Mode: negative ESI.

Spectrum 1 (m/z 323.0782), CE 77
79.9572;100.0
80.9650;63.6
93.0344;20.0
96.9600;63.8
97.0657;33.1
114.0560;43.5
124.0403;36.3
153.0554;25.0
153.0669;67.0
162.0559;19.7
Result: Low-mass fragments fit 153.0669 C7H9N2O2-, 153.0554 C8H9O3-, 124.0403 C6H6NO2-, 114.0560 C5H8NO2-, 97.0657 C6H9O-, 93.0344 C6H5O-. Formula: undetermined. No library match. The spectrum may be mixed. Retention time: 461 s.

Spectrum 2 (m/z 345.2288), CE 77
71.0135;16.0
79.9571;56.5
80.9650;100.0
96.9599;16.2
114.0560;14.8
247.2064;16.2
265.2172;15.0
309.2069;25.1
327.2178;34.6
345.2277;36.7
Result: Losses from the precursor: H2O to 327.2178. Low-mass fragments fit 114.0560 C5H8NO2-, 71.0135 C3H3O2-. Formula: undetermined. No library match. The spectrum may be mixed. Retention time: 461 s.

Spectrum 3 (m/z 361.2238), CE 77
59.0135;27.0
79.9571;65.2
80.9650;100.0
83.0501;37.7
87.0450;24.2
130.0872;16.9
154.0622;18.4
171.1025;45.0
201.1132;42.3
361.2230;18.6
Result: Low-mass fragments fit 171.1025 C9H15O3-, 154.0622 C6H8N3O2-, 130.0872 C6H12NO2-, 87.0450 C4H7O2-, 83.0501 C5H7O-, 59.0135 C2H3O2-. Formula: undetermined. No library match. Retention time: 461 s.

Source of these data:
Source given for the study: Mus musculus
Instrument: Thermo Q Exactive Orbitrap
This injection: chromatography: HILIC; Merck SeQuant ZIC-pHILIC (150 x 2.1mm,5um); material: Feces
Title: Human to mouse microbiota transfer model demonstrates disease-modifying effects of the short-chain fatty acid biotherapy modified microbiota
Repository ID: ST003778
